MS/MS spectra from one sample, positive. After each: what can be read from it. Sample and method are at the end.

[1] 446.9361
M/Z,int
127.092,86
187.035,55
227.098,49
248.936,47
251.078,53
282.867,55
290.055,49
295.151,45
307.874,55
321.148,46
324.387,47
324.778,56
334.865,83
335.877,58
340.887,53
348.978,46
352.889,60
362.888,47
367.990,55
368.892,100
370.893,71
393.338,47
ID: Likely inorganic or metal-containing ion. Retention time: 1.9 min.

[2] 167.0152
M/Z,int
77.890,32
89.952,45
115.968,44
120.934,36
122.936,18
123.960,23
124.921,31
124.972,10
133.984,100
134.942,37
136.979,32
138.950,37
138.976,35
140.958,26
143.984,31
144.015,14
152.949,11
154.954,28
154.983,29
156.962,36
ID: Likely inorganic or metal-containing ion. Retention time: 1.8 min.

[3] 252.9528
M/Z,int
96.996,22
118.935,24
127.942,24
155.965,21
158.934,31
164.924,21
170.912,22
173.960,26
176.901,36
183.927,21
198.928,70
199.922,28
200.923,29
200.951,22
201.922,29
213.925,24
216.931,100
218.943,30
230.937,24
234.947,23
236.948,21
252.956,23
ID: Likely inorganic or metal-containing ion. Retention time: 2.0 min.

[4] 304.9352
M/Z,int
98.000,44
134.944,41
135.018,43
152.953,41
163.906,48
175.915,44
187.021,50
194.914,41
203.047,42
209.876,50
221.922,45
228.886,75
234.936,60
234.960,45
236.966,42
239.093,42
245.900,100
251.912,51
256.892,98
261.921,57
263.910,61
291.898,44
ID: Likely inorganic or metal-containing ion. Retention time: 2.4 min.

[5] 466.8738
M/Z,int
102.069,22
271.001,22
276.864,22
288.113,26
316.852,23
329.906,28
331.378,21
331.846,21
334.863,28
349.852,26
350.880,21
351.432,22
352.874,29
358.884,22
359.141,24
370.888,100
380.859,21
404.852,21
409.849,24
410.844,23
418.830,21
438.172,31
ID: Likely inorganic or metal-containing ion. Retention time: 2.3 min.

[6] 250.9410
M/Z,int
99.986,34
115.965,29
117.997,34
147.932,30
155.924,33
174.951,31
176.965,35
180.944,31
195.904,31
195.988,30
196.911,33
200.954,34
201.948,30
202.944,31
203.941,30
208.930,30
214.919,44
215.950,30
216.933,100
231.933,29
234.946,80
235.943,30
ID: Likely inorganic or metal-containing ion. Retention time: 2.0 min.

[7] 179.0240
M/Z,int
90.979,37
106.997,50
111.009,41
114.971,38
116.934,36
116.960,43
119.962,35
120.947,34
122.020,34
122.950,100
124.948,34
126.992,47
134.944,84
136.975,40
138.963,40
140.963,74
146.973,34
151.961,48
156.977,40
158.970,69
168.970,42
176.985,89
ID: Likely inorganic or metal-containing ion. Retention time: 1.8 min.

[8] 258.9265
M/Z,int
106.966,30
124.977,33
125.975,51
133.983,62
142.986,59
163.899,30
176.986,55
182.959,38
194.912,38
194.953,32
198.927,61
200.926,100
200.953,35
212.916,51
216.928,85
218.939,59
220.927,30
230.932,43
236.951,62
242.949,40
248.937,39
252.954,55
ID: Likely inorganic or metal-containing ion. Retention time: 2.3 min.

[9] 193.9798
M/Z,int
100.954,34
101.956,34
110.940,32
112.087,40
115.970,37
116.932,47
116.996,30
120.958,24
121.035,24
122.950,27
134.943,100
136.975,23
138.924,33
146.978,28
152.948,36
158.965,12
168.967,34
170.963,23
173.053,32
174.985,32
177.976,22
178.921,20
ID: Likely inorganic or metal-containing ion. Retention time: 1.5 min.

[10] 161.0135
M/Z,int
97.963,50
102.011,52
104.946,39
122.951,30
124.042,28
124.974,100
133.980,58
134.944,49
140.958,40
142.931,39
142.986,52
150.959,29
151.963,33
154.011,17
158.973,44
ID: Likely inorganic or metal-containing ion. Retention time: 2.2 min.

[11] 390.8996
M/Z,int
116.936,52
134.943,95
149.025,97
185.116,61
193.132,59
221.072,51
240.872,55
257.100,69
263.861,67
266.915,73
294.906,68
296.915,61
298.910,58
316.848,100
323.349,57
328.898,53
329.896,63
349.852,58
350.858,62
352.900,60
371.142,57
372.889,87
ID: Likely inorganic or metal-containing ion. Retention time: 2.0 min.

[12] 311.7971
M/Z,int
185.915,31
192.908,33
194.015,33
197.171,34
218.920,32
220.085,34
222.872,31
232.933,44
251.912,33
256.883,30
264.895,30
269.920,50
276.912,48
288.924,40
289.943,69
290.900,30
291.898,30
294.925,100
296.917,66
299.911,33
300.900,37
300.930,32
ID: Likely inorganic or metal-containing ion. Retention time: 1.9 min.

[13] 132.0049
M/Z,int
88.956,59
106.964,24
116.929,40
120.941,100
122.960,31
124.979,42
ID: Likely inorganic or metal-containing ion. Retention time: 1.9 min.

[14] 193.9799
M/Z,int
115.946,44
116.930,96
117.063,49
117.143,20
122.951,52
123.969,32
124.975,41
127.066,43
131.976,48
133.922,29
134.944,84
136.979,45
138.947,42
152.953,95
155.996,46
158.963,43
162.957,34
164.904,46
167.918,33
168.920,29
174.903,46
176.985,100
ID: Likely inorganic or metal-containing ion. Retention time: 2.4 min.

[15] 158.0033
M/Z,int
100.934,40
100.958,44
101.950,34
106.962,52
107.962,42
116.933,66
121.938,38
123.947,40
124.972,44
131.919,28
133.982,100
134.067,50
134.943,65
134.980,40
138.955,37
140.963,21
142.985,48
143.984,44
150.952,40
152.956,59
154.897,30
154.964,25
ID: Likely inorganic or metal-containing ion. Retention time: 2.0 min.

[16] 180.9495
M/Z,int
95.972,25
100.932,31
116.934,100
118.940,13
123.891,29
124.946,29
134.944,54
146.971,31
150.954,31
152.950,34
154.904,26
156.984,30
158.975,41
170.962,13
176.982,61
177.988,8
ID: Likely inorganic or metal-containing ion. Retention time: 2.3 min.

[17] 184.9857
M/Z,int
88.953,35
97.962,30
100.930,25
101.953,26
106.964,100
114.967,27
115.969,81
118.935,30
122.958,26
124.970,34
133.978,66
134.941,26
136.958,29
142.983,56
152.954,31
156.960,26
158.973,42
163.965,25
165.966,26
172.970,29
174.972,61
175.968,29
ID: Likely inorganic or metal-containing ion. Retention time: 1.9 min.

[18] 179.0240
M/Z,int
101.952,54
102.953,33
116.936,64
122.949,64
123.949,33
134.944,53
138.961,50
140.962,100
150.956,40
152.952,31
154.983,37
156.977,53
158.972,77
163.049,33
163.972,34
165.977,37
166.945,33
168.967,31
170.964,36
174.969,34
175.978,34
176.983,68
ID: Likely inorganic or metal-containing ion. Retention time: 1.5 min.

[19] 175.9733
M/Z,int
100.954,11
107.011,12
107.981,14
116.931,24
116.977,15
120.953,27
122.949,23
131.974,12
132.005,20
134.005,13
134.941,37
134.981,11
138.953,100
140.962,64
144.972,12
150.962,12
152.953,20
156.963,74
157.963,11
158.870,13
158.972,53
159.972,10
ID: Likely inorganic or metal-containing ion. Retention time: 2.4 min.

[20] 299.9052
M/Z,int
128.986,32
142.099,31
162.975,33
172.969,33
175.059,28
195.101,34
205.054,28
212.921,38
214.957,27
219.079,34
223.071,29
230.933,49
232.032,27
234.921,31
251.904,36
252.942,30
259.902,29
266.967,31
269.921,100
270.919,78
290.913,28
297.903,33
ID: Likely inorganic or metal-containing ion. Retention time: 1.5 min.

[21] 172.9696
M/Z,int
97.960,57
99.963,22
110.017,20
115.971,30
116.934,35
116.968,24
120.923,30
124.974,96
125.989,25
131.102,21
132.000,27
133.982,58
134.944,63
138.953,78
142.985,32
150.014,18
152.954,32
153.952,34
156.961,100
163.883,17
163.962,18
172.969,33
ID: Likely inorganic or metal-containing ion. Retention time: 2.3 min.

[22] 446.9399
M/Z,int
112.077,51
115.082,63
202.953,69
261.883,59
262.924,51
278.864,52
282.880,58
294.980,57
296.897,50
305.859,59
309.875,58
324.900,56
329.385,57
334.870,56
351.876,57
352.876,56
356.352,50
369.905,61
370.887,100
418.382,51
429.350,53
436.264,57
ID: Likely inorganic or metal-containing ion. Retention time: 2.4 min.

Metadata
Source: Homo sapiens
Acquired on: maXis
Preparation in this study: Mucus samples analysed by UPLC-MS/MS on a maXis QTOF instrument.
Material: lung mucus (sputum)
Title: CF sinusitis samples
